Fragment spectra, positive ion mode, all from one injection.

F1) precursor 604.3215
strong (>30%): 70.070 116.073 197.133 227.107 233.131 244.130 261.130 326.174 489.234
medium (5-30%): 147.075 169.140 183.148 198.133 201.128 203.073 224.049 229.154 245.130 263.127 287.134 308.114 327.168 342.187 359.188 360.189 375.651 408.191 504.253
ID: Tentative composition C29H43N6O8+. What was isolated is the M+1 isotope of that ion. Elutes at 2.2 min.

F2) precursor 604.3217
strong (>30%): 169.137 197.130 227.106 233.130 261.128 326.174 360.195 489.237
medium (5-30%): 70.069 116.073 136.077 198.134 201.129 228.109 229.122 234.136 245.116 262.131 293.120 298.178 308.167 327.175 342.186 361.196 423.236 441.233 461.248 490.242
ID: Tentatively CC(C)C(N)C(=O)N1CCCC1C(=O)NC(Cc1ccc(O)cc1)C(=O)N1CCCC1C(=O)NC(CCC(N)=O)C(=O)O or a related isomer (C29H42N6O8, [M+H]+). Class: Polypeptides. What was isolated is the M+1 isotope of that ion. Elutes at 2.2 min.

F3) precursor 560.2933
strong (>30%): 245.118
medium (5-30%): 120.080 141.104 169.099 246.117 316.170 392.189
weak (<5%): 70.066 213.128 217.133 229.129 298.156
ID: Likely formula C24H41N5O10 ([M+H]+, ion C24H42N5O10+). This scan alone may not settle the call. Elutes at 2.3 min.
Peak assignments: 120.080 C8H10N+; 141.104 C7H13N2O+; 169.099 C8H13N2O2+; 217.133 C13H17N2O+; 245.118 C15H17O3+; 246.117 C8H16N5O4+; 316.170 C10H26N3O8+; 392.189 C17H30NO9+
Structure candidates for C24H41N5O10 [M+H]+, most likely first: CCC(C)C(NC(=O)C(CCC(=O)O)NC(=O)C(N)C(C)O)C(=O)N1CCCC1C(=O)NC(C(=O)O)C(C)O (in silico) (0.09); CC(C)CC(NC(=O)C(CCC(=O)O)NC(=O)C(N)C(C)O)C(=O)N1CCCC1C(=O)NC(C(=O)O)C(C)O (in silico) (0.05); not listed (0.86)

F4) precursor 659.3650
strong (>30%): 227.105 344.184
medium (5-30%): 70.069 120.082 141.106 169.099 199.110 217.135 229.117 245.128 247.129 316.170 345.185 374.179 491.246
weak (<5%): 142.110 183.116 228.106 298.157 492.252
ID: Tentative composition C29H51N6O11+. This spectrum alone may not be enough to confirm it. Elutes at 2.7 min.
Peak assignments: 120.082 C8H10N+; 169.099 C13H13+; 217.135 C13H17N2O+; 245.128 C14H17N2O2+

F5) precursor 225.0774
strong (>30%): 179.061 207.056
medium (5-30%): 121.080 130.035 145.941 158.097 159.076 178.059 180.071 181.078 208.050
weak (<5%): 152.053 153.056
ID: Ion formula C12H9N4O+; adduct and structure open. This scan alone may not settle the call. Elutes at 2.9 min.

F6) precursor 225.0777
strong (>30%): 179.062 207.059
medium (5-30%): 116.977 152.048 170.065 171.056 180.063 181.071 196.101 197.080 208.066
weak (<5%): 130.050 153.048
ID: Tentative composition C12H9N4O+. Much of the strong signal is not assigned to this ion. Elutes at 2.9 min.

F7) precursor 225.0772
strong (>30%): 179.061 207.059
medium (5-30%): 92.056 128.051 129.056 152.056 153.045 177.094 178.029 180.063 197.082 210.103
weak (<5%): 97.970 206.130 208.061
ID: Tentative composition C12H9N4O+. Elutes at 3.1 min.

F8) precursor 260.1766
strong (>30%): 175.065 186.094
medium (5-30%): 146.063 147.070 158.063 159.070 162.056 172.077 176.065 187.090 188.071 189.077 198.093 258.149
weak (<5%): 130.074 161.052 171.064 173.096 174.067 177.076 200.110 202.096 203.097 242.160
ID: Probably not a sample metabolite as such: calcium adduct ion, CaC15H26N+. Elutes at 3.3 min.

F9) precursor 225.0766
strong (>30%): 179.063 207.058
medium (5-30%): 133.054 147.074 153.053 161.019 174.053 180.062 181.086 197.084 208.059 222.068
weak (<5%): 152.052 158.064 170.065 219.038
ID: Tentative composition C12H9N4O+. Much of the strong signal is not assigned to this ion. Elutes at 3.3 min.

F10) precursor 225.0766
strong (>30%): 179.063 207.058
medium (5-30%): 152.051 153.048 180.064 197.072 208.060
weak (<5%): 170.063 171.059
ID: Tentative composition C12H9N4O+. Much of the strong signal is not assigned to this ion. Elutes at 3.3 min.

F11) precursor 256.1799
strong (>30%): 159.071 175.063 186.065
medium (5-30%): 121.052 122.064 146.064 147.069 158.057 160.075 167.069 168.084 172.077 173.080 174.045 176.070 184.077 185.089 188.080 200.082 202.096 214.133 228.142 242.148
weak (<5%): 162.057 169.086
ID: Probably not a sample metabolite as such: calcium adduct ion, CaC12H28N2O+. This scan alone may not settle the call. Elutes at 3.9 min.

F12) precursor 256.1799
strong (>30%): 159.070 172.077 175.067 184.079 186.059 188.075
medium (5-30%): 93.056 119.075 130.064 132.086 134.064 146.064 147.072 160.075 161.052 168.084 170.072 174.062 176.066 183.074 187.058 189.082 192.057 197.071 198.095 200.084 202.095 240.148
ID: Probably not a sample metabolite as such: calcium adduct ion, CaC12H28N2O+. Elutes at 4.0 min.

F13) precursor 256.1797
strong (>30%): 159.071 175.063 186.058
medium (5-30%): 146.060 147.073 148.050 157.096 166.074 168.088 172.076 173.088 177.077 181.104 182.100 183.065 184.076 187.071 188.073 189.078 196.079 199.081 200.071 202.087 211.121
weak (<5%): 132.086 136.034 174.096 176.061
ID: Probably not a sample metabolite as such: calcium adduct ion, CaC12H28N2O+. Elutes at 4.0 min.

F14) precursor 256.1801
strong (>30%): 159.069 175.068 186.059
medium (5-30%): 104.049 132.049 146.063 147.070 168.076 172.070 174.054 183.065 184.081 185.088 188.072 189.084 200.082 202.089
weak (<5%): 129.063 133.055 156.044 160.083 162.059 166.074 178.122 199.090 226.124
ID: Probably not a sample metabolite as such: calcium adduct ion, CaC12H28N2O+. This scan alone may not settle the call. Elutes at 4.1 min.

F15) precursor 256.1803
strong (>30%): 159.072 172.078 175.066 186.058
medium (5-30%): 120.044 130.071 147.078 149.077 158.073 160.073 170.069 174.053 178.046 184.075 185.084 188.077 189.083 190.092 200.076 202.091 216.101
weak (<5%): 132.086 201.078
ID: Probably not a sample metabolite as such: calcium adduct ion, CaC12H28N2O+. This scan alone may not settle the call. Elutes at 4.2 min.

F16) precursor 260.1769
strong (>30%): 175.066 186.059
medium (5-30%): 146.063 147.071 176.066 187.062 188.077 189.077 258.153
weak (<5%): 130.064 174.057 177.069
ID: Probably not a sample metabolite as such: calcium adduct ion, CaC11H28N2O2+. Elutes at 4.3 min.

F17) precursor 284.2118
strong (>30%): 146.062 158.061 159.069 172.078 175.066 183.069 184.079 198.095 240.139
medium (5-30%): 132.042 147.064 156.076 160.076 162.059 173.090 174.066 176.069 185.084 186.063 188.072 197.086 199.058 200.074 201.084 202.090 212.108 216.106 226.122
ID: Probably not a sample metabolite as such: calcium adduct ion, CaC14H32N2O+. Elutes at 4.3 min.

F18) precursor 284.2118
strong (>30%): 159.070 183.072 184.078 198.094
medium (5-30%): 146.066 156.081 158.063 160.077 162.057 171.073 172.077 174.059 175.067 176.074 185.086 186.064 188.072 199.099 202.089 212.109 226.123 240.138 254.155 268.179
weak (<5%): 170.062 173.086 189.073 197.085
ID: Probably not a sample metabolite as such: calcium adduct ion, CaC14H32N2O+. This scan alone may not settle the call. Elutes at 4.4 min.

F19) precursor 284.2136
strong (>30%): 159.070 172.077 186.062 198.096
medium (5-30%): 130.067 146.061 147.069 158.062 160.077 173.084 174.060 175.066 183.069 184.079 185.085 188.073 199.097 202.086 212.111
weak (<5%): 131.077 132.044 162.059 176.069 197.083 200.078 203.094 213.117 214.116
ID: Probably not a sample metabolite as such: calcium adduct ion, CaC14H32N2O+. Elutes at 4.5 min.

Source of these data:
Organism: Pseudomonas aeruginosa
Mass spectrometer: microTOF LC
Preparation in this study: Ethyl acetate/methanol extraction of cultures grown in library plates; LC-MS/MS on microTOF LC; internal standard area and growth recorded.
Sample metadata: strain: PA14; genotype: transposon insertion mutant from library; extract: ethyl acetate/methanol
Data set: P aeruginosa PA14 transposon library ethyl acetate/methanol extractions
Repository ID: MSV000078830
